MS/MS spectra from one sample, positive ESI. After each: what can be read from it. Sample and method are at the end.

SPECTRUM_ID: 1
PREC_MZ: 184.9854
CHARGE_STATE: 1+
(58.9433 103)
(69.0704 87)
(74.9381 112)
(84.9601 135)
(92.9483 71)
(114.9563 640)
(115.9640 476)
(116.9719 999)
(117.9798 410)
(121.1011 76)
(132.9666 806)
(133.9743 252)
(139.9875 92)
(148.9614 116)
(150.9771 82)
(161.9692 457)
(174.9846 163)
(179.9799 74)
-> Reads as inorganic or metal-containing ion. Eluted at 1.7 min.

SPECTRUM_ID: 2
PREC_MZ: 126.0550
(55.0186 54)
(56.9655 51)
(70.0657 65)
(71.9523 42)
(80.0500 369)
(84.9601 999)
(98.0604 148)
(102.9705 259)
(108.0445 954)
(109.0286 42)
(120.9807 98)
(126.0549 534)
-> Likely formula C6H7NO2 ([M+H]+, ion C6H8NO2+). Class: Phenols. Eluted at 1.8 min.
Candidates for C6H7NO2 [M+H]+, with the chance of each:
  4-aminobenzene-1,3-diol, Nc1ccc(O)cc1O, p=9%
  4-Aminocatechol, Nc1ccc(O)c(O)c1, p=9%
  3-aminobenzene-1,2-diol, Nc1cccc(O)c1O, p=7%
  2-aminobenzene-1,3-diol, Nc1c(O)cccc1O, p=5%
  aminohydroquinone, Nc1cc(O)ccc1O, p=4%
  other, p=66%

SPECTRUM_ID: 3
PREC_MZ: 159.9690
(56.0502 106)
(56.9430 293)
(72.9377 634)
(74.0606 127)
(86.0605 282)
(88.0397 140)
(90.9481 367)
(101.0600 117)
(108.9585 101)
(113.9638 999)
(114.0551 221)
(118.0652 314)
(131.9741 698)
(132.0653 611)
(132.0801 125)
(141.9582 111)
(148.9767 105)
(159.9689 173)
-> Reads as inorganic or metal-containing ion. Eluted at 1.7 min.

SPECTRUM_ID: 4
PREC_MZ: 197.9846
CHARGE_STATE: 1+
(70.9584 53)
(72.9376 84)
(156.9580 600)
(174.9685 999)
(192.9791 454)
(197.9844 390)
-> Reads as inorganic or metal-containing ion. Eluted at 1.6 min.

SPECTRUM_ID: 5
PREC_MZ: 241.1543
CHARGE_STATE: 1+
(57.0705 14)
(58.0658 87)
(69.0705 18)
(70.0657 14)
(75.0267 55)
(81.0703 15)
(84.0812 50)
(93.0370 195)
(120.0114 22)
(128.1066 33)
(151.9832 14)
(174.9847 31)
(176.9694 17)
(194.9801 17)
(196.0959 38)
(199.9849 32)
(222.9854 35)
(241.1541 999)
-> Tentative composition C12H21N2O3+. Another ion of the same compound would help confirm this. Eluted at 1.7 min.

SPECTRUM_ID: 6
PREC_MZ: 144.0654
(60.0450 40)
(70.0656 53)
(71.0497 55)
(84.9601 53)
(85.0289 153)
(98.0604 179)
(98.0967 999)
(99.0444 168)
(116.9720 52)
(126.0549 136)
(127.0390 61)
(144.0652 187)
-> Composition C6H10NO3+; not identified further. Eluted at 1.8 min.

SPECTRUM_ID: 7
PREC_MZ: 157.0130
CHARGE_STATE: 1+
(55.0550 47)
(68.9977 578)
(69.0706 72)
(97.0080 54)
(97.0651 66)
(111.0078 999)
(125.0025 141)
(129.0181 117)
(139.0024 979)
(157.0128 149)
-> Likely formula C6H4O5 ([M+H]+, ion C6H5O5+). Eluted at 1.6 min.
Candidates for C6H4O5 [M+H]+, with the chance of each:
  2-hydroxy-6-oxopyran-4-carboxylic acid, O=C(O)c1cc(O)oc(=O)c1, p=11%
  2,5-Furandicarboxylic acid, O=C(O)c1ccc(C(=O)O)o1, p=8%
  4-hydroxy-6-oxopyran-3-carboxylic acid, O=C(O)c1coc(=O)cc1O, p=6%
  4-hydroxy-6-oxopyran-2-carboxylic acid, O=C(O)c1cc(O)cc(=O)o1, p=5%
  other, p=70%

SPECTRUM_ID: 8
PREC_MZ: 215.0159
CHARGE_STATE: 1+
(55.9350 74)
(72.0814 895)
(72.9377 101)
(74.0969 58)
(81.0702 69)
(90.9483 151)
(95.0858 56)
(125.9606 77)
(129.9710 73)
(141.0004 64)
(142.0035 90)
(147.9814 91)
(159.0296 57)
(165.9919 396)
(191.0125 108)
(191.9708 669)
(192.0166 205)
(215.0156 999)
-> Composition C6H8NaO7+; not identified further. Another ion of the same compound would help confirm this. Some main peaks are unassigned, so the spectrum may be mixed. Eluted at 1.6 min.

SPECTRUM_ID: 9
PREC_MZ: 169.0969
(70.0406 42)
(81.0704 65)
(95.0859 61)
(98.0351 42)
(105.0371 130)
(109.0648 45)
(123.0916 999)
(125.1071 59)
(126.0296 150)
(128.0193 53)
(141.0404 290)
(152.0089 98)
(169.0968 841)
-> Likely formula C8H12N2O2 ([M+H]+, ion C8H13N2O2+). Eluted at 1.7 min.

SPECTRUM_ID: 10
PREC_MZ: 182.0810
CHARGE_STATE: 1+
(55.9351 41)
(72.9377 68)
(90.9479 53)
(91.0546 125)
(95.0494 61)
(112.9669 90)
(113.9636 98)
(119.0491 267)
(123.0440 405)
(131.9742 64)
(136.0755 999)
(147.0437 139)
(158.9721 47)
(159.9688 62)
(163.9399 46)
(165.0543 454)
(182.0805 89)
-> Likely Tyrosine, NC(Cc1ccc(O)cc1)C(=O)O (C9H11NO3, [M+H]+). Class: Carboxylic acids and derivatives. Eluted at 1.7 min.
Candidates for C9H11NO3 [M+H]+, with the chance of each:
  Tyrosine, NC(Cc1ccc(O)cc1)C(=O)O, p=89%
  other, p=11%

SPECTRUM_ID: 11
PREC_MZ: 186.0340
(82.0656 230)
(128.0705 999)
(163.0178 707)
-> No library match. Formula: undetermined. Fragments with one fitting formula: 82.0656 C5H8N+. Eluted at 1.6 min.

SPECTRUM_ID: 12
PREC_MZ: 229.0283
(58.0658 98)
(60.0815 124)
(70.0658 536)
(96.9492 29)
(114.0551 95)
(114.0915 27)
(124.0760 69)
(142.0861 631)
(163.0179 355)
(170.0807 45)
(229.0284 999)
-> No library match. Formula: undetermined. Fragments with one fitting formula: 114.0551 C5H8NO2+, 70.0658 C4H8N+. Possible markers: 70.0658 (proline immonium). Eluted at 1.7 min.

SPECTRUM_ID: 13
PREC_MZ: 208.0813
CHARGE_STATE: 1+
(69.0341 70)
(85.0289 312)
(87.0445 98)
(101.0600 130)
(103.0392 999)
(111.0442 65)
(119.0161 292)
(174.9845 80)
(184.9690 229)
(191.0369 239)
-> Likely formula C7H10O6 ([M+NH4]+, ion C7H14NO6+). Eluted at 1.8 min.

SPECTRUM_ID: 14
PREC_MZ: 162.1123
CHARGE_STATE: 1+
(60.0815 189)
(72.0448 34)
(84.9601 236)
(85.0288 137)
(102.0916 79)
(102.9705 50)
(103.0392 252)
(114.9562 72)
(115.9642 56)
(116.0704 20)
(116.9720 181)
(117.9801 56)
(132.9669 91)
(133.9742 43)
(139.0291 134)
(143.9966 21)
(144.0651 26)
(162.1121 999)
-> Composition C7H16NO3+; not identified further. A better scan would help confirm this. Eluted at 1.8 min.

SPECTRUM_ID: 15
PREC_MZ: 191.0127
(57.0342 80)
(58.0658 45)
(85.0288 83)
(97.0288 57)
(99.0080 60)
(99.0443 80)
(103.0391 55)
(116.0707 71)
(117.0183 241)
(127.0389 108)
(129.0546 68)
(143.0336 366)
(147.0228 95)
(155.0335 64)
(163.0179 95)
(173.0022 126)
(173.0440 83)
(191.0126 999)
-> Likely formula C5H6N2O4S ([M+H]+, ion C5H7N2O4S+). Eluted at 1.7 min.

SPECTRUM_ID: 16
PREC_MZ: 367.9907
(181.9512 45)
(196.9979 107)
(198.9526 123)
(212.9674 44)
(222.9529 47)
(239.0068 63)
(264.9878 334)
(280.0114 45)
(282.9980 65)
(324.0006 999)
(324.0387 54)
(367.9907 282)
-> Likely iron adduct ion: FeC9H14NO11+. Eluted at 1.7 min.

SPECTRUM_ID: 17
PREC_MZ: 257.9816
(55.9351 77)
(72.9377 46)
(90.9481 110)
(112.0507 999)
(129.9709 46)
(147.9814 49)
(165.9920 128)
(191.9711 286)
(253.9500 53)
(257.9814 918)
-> Reads as inorganic or metal-containing ion. Eluted at 1.6 min.

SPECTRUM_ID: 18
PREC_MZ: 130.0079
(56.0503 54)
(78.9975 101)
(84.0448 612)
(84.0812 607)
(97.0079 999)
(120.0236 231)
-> Likely aluminium adduct ion: AlC3H5NO3+. Eluted at 1.7 min.

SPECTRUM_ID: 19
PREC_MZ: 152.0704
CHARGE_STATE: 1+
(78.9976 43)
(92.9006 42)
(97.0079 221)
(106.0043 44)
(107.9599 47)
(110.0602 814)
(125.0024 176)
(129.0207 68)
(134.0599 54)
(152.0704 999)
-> [M+H]+ of C8H9NO2; probably Acetaminophen, CC(=O)Nc1ccc(O)cc1 or a near isomer. Eluted at 1.7 min.
Candidates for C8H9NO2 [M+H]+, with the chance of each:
  Acetaminophen, CC(=O)Nc1ccc(O)cc1, p=41%
  other, p=59%

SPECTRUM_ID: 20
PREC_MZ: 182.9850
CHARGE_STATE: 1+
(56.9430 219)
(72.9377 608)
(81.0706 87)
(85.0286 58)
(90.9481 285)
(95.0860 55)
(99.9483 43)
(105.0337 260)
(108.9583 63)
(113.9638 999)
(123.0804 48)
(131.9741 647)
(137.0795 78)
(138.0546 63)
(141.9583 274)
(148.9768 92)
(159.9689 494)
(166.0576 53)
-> Reads as inorganic or metal-containing ion. A better scan would help confirm this. Eluted at 1.8 min.

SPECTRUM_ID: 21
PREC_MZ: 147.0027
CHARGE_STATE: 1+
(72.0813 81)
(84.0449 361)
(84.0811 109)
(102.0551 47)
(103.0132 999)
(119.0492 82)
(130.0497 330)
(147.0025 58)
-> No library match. Formula: undetermined. Neutral losses: CO2 to 103.0132. Eluted at 1.6 min.

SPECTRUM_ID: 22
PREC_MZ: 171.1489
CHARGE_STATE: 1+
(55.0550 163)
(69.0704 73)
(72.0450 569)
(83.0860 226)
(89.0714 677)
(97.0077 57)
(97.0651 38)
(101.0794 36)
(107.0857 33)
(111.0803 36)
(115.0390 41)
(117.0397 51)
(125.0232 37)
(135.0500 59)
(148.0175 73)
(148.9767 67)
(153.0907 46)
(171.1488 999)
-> Likely formula C9H18N2O ([M+H]+, ion C9H19N2O+). Eluted at 1.7 min.
Candidates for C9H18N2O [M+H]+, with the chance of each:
  3-Cyclohexyl-1,1-dimethylurea, CN(C)C(=O)NC1CCCCC1, p=48%
  other, p=52%

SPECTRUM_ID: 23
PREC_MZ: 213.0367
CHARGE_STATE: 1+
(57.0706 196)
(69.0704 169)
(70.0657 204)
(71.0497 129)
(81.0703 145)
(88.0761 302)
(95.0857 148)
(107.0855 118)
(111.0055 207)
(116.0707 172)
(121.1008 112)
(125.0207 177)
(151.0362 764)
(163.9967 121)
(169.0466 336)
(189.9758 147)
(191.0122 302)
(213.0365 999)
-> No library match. Formula: undetermined. Neutral losses: CO2 to 169.0466. Fragments with one fitting formula: 71.0497 C4H7O+. Eluted at 1.6 min.

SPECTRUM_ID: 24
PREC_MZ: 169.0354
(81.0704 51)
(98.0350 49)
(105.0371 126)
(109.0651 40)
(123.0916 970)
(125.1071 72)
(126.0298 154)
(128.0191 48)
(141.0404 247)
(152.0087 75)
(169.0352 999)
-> Composition C5H5N4O3+; not identified further. Eluted at 1.7 min.

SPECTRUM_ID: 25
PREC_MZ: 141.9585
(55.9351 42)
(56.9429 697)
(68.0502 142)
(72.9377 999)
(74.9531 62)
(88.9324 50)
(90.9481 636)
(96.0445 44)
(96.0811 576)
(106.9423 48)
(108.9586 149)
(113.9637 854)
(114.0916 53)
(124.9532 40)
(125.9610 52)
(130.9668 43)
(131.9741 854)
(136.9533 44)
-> Reads as inorganic or metal-containing ion. Eluted at 1.7 min.

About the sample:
Organism or sample type: Homo sapiens
Study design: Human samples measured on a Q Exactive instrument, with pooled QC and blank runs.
Method: Q Exactive
Project: data grenoble-08-06-2020-blabla
Accession: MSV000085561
